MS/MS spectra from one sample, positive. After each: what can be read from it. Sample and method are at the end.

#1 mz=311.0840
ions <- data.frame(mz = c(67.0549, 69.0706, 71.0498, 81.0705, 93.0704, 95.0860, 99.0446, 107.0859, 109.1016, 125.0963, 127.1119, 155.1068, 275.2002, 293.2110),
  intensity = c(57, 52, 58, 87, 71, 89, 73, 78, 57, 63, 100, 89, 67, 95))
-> By mass alone: 109.1016 C8H13+, 107.0859 C8H11+, 95.0860 C7H11+, 93.0704 C7H9+, 81.0705 C6H9+, 71.0498 C4H7O+, 69.0706 C5H9+, 67.0549 C5H7+. RT 5.5 min.

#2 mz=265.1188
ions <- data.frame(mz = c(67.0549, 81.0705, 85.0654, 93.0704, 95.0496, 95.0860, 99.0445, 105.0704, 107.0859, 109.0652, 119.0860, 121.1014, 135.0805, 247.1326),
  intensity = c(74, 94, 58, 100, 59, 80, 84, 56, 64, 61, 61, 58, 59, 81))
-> Tentative composition C13H17N2O4+. A better scan would help confirm this. RT 5.5 min.
Candidates for C13H16N2O4 [M+H]+, with the chance of each: Phenylacetylglutamine, NC(=O)CCC(NC(=O)Cc1ccccc1)C(=O)O (17%) | something else (83%)
Peak assignments: 67.0549: C5H7+ | 81.0705: C6H9+ | 85.0654: C5H9O+ | 93.0704: C7H9+ | 95.0496: C6H7O+ | 95.0860: C7H11+ | 99.0445: C5H7O2+ | 105.0704: C8H9+ | 107.0859: C8H11+ | 109.0652: C7H9O+ | 119.0860: C9H11+ | 121.1014: C9H13+ | 135.0805: C9H11O+

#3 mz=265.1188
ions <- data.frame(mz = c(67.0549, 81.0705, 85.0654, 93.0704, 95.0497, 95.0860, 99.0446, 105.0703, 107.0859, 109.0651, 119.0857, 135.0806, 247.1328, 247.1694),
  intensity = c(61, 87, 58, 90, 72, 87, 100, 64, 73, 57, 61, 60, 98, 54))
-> Tentative composition C13H17N2O4+. A better scan would help confirm this. RT 5.5 min.
Candidates for C13H16N2O4 [M+H]+, with the chance of each: Phenylacetylglutamine, NC(=O)CCC(NC(=O)Cc1ccccc1)C(=O)O (17%) | something else (83%)
Peak assignments: 67.0549: C5H7+ | 81.0705: C6H9+ | 85.0654: C5H9O+ | 93.0704: C7H9+ | 95.0497: C6H7O+ | 95.0860: C7H11+ | 99.0446: C5H7O2+ | 105.0703: C8H9+ | 107.0859: C8H11+ | 109.0651: C7H9O+ | 119.0857: C9H11+ | 135.0806: C9H11O+

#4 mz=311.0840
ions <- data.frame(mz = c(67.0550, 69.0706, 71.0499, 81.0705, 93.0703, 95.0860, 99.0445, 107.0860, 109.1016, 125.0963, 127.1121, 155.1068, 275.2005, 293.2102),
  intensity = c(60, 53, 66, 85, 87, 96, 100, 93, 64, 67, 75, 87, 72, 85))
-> By mass alone: 109.1016 C8H13+, 107.0860 C8H11+, 95.0860 C7H11+, 93.0703 C7H9+, 81.0705 C6H9+, 71.0499 C4H7O+, 69.0706 C5H9+, 67.0550 C5H7+. Candidate ion formulas, none certain: C19H16ClO2+, score 0.40; C18H16O3P+, score 0.39. RT 5.5 min.

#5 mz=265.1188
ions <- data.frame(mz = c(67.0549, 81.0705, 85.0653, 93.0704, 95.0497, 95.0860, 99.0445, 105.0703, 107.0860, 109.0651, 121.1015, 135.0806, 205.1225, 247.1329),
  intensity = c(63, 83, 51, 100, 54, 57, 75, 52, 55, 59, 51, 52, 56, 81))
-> Tentative composition C13H17N2O4+. A better scan would help confirm this. RT 5.5 min.
Candidates for C13H16N2O4 [M+H]+, with the chance of each: Phenylacetylglutamine, NC(=O)CCC(NC(=O)Cc1ccccc1)C(=O)O (17%) | something else (83%)
Peak assignments: 67.0549: C5H7+ | 81.0705: C6H9+ | 85.0653: C5H9O+ | 93.0704: C7H9+ | 95.0497: C6H7O+ | 95.0860: C7H11+ | 99.0445: C5H7O2+ | 105.0703: C8H9+ | 107.0860: C8H11+ | 109.0651: C7H9O+ | 121.1015: C9H13+ | 135.0806: C9H11O+

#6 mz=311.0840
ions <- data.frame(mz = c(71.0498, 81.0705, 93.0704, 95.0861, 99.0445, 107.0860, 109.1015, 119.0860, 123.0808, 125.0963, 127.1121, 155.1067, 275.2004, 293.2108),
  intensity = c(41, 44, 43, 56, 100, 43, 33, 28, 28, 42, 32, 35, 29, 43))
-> By mass alone: 119.0860 C9H11+, 109.1015 C8H13+, 107.0860 C8H11+, 95.0861 C7H11+, 93.0704 C7H9+, 81.0705 C6H9+, 71.0498 C4H7O+. Candidate ion formulas, none certain: C19H16ClO2+, score 0.42; C18H16O3P+, score 0.42. RT 5.6 min.

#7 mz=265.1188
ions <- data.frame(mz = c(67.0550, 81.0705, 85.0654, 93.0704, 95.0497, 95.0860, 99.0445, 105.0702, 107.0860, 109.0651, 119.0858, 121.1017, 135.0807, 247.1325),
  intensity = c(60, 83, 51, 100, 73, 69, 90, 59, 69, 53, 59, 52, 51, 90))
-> Tentative composition C13H17N2O4+. A better scan would help confirm this. RT 5.6 min.
Candidates for C13H16N2O4 [M+H]+, with the chance of each: Phenylacetylglutamine, NC(=O)CCC(NC(=O)Cc1ccccc1)C(=O)O (17%) | something else (83%)
Peak assignments: 67.0550: C5H7+ | 81.0705: C6H9+ | 85.0654: C5H9O+ | 93.0704: C7H9+ | 95.0497: C6H7O+ | 95.0860: C7H11+ | 99.0445: C5H7O2+ | 105.0702: C8H9+ | 107.0860: C8H11+ | 109.0651: C7H9O+ | 119.0858: C9H11+ | 121.1017: C9H13+ | 135.0807: C9H11O+

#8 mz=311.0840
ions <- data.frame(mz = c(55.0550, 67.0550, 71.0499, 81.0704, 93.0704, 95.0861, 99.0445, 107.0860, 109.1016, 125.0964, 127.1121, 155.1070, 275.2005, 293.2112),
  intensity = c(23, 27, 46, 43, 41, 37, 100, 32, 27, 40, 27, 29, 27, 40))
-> By mass alone: 109.1016 C8H13+, 107.0860 C8H11+, 95.0861 C7H11+, 93.0704 C7H9+, 81.0704 C6H9+, 71.0499 C4H7O+, 67.0550 C5H7+, 55.0550 C4H7+. Candidate ion formulas, none certain: C19H16ClO2+, score 0.40; C18H16O3P+, score 0.39. RT 5.6 min.

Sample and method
Source given for the study: chemicals
Acquired on: Q Exactive Plus
Setting: Metal surface
Dose: 0.0001 uM
Material: hydroxybupropion
Time: 20160 min
Title: Swabbing Project Massive Documents data
